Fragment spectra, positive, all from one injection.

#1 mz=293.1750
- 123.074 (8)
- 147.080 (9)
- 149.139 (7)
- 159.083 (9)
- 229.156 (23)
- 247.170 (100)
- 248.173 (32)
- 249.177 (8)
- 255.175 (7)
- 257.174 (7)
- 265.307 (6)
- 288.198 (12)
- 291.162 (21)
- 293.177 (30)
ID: C17H25O4+; most likely C17H24O4 as [M+H]+. No structure assigned. Estimated probability 0.80. Retention 3.9 min.
Assigned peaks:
293.177 C17H25O4+ (precursor)
247.170 C16H23O2+
229.156 C16H21O+
147.080 C10H11O+

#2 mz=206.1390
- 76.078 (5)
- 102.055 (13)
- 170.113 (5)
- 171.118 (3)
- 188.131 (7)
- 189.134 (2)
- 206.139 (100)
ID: The ion is C9H20NO4+. This scan alone may not settle the call. Retention 3.8 min.

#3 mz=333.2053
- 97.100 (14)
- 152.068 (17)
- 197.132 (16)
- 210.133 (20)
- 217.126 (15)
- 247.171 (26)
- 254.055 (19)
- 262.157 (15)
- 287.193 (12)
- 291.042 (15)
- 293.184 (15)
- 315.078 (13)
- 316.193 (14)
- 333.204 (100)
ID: Ion formula probably C20H29O4+. Some main peaks are unassigned, so the spectrum may be mixed. Retention 3.9 min.

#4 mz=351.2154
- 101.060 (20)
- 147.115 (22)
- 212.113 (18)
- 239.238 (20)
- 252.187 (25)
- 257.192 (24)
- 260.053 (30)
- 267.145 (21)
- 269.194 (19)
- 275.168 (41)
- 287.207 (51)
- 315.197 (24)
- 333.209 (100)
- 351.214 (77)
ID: Ion formula probably C20H31O5+. Retention 3.8 min.

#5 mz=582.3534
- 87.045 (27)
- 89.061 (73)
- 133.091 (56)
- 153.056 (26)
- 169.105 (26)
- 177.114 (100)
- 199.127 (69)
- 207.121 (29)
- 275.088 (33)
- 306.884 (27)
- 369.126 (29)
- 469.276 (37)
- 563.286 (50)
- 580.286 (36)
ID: Low-mass fragments fit 89.061 C4H9O2+, 87.045 C4H7O2+. Commonly read as 89.061 (polyethylene glycol unit), though other structures fit. Formula: undetermined. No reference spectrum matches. Retention 3.6 min.

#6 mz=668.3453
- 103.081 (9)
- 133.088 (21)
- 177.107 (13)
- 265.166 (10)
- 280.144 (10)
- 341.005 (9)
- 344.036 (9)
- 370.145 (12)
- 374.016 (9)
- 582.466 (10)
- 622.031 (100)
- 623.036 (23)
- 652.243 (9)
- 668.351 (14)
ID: Ion formula probably C30H54NO15+. This scan alone may not settle the call. Some main peaks are unassigned, so the spectrum may be mixed. Retention 3.7 min.

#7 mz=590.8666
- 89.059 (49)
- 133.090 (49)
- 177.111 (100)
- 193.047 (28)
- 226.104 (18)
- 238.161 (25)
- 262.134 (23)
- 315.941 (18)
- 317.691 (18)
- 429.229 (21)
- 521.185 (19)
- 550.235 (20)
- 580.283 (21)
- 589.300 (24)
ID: Low-mass fragments fit 89.059 C4H9O2+. Commonly read as 89.059 (polyethylene glycol unit), though other structures fit. Formula: undetermined. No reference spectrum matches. Retention 3.6 min.

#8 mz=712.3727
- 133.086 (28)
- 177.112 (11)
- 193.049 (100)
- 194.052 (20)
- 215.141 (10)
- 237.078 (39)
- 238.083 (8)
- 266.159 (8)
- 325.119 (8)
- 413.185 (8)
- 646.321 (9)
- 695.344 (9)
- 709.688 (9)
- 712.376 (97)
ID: Ion formula probably C32H58NO16+. This scan alone may not settle the call. Estimated probability 0.75. Retention 3.7 min.
Assigned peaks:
712.376 C32H58NO16+ (precursor)
695.344 C32H55O16+
325.119 C23H17O2+
266.159 C11H24NO6+
215.141 C15H19O+
193.049 C10H9O4+
177.112 C8H17O4+
133.086 C6H13O3+

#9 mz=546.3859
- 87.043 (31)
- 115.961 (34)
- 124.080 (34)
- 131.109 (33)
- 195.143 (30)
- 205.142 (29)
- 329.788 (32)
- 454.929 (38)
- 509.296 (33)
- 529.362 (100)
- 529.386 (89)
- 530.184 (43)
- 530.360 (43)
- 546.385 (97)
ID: Neutral losses: NH3 to 529.362. Low-mass fragments fit 87.043 C4H7O2+. Formula: undetermined. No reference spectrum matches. Retention 3.7 min.

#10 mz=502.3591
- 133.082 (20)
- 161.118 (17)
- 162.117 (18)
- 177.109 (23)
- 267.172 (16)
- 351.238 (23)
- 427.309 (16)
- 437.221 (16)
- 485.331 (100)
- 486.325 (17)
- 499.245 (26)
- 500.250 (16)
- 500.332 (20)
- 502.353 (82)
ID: Neutral losses: NH3 to 485.331. Formula: undetermined. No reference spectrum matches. Retention 3.6 min.

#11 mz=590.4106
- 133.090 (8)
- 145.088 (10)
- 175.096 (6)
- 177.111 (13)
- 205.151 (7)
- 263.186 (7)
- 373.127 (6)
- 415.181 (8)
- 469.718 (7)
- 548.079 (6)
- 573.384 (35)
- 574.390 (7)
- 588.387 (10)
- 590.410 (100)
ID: Ion formula probably C34H56NO7+. This spectrum alone may not be enough to confirm it. Retention 3.8 min.

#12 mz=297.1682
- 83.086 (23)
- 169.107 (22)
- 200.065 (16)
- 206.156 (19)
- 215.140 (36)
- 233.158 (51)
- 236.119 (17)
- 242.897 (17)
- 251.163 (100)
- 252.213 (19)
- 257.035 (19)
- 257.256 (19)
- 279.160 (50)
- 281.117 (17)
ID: Ion formula probably C16H25O5+. This scan alone may not settle the call. Some main peaks are unassigned, so the spectrum may be mixed. Retention 3.6 min.

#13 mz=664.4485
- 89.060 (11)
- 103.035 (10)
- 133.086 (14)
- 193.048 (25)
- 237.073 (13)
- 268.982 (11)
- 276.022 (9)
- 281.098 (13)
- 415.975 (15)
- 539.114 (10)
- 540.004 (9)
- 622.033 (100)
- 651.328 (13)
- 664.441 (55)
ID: Low-mass fragments fit 89.060 C4H9O2+. Formula: undetermined. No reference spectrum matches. Retention 3.6 min.

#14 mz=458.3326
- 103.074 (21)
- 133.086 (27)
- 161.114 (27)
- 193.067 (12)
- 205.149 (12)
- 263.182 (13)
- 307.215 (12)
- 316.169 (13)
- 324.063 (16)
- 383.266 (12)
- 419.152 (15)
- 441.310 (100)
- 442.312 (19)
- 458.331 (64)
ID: Formula: undetermined. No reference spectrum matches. Retention 3.6 min.

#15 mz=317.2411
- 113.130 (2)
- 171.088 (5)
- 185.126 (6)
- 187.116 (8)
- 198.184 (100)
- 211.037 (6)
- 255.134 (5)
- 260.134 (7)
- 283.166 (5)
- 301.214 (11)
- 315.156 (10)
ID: Ion formula probably C16H33N2O4+. This scan alone may not settle the call. Estimated probability 0.79. Retention 3.9 min.
Assigned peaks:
301.214 C15H29N2O4+
198.184 C12H24NO+
185.126 C9H17N2O2+

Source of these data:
Sample origin: Homo sapiens
MS platform: maXis
Preparation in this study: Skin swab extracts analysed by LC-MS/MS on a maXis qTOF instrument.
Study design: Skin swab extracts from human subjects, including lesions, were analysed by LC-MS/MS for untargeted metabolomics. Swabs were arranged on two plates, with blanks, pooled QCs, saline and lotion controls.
Sample metadata: material: skin swab extract
Data set: skin swabs
Repository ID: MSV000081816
